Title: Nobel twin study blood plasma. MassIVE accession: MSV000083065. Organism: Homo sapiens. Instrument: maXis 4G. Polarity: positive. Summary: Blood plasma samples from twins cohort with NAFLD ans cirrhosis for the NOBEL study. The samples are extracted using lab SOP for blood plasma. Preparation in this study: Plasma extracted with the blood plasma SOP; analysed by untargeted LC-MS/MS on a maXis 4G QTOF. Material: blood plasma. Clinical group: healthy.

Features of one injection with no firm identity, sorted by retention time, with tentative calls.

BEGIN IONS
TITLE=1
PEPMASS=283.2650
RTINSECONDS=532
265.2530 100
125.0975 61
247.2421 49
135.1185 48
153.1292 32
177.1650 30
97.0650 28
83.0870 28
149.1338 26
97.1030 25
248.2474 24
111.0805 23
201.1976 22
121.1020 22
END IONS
No confident match or formula.

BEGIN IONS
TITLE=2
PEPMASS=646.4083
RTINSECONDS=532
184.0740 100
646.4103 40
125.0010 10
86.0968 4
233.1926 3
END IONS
Tentative composition C33H61NO9P+.
Peaks: 86.0968 C5H12N+ | 125.0010 C2H6O4P+ | 184.0740 C5H15NO4P+ | 646.4103 C33H61NO9P+ precursor

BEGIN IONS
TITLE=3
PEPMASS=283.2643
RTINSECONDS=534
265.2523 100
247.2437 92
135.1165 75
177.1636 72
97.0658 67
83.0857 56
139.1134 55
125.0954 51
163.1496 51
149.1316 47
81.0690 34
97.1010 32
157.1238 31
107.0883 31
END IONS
Neutral losses: 2 H2O to 247.2437. By mass alone: 97.1010 C7H13+, 97.0658 C6H9O+, 83.0857 C6H11+.

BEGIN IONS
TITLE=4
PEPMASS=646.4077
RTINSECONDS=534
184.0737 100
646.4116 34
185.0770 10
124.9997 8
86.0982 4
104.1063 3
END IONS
Tentative composition C33H61NO9P+. A better scan would help confirm this.
Peaks: 124.9997 C2H6O4P+ | 184.0737 C5H15NO4P+ | 646.4116 C33H61NO9P+ precursor

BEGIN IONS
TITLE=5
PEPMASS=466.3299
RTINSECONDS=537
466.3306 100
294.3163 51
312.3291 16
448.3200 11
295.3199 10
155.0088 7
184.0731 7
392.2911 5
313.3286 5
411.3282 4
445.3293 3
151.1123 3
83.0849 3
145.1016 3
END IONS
A weak lead: LPE O-18:1, C23H48NO6P, [M+H]+. A better scan would help confirm this.
Peaks: 145.1016 C11H13+ | 151.1123 C10H15O+ | 294.3163 C20H40N+ | 448.3200 C23H47NO5P+ loss of H2O | 466.3306 C23H49NO6P+ precursor

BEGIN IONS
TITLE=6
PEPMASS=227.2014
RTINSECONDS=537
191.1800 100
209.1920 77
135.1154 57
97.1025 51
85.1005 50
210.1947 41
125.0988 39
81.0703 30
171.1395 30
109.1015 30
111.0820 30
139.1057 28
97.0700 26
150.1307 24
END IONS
The ion is C14H27O2+. Some main peaks are unassigned, so the spectrum may be mixed.

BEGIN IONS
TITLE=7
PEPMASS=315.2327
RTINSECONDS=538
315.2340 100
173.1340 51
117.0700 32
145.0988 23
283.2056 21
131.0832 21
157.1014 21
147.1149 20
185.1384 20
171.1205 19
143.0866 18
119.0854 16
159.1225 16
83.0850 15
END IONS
Ion C21H31O2+, likely [M+H]+ of C21H30O2; structure open.

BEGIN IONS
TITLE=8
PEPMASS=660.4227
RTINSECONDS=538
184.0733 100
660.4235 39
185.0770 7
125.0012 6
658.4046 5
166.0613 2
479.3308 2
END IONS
A weak lead: PS O-28:3, C34H62NO9P, [M+H]+. A better scan would help confirm this.
Peaks: 125.0012 C2H6O4P+ | 184.0733 C5H15NO4P+ | 660.4235 C34H63NO9P+ precursor

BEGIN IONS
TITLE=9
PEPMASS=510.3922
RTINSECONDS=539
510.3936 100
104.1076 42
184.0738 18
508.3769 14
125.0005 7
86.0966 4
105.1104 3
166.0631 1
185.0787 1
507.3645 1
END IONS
Ion C26H57NO6P+, likely [M+H]+ of C26H56NO6P; structure open. Class: Glycerophospholipids.
Peaks: 86.0966 C5H12N+ | 104.1076 C5H14NO+ | 125.0005 C2H6O4P+ | 184.0738 C5H15NO4P+ | 510.3936 C26H57NO6P+ precursor

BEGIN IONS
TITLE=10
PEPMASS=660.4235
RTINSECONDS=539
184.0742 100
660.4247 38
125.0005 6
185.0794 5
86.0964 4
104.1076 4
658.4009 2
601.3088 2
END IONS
Tentative composition C34H63NO9P+. A better scan would help confirm this.
Peaks: 125.0005 C2H6O4P+ | 184.0742 C5H15NO4P+ | 660.4247 C34H63NO9P+ precursor

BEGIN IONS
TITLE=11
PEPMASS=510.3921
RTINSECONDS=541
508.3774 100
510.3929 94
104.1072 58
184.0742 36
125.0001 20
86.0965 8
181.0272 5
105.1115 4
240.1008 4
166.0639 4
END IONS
The ion is C26H57NO6P+. Class: Glycerophospholipids.
Peaks: 86.0965 C5H12N+ | 104.1072 C5H14NO+ | 125.0001 C2H6O4P+ | 166.0639 C5H13NO3P+ | 181.0272 C5H10O5P+ | 184.0742 C5H15NO4P+ | 240.1008 C8H19NO5P+ | 510.3929 C26H57NO6P+ precursor

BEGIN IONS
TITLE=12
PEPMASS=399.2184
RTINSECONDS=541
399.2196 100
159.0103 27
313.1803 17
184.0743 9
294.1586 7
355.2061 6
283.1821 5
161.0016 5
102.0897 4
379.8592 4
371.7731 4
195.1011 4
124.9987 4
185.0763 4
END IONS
No confident match or formula.

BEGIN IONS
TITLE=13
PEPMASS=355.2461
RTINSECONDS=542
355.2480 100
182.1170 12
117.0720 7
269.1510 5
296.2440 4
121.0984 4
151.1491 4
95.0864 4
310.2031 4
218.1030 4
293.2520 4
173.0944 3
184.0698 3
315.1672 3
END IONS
By mass alone: 151.1491 C11H19+, 95.0864 C7H11+.

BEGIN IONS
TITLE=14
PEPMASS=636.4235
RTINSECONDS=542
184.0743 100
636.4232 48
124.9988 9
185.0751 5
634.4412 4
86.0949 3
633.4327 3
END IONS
Ion C32H63NO9P+, likely [M+H]+ of C32H62NO9P; structure open. A better scan would help confirm this.
Peaks: 184.0743 C5H15NO4P+ | 636.4232 C32H63NO9P+ precursor

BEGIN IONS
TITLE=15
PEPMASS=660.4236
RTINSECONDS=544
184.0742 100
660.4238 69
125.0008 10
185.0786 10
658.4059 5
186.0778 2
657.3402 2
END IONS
Tentative composition C34H63NO9P+. A better scan would help confirm this.
Peaks: 125.0008 C2H6O4P+ | 184.0742 C5H15NO4P+ | 660.4238 C34H63NO9P+ precursor
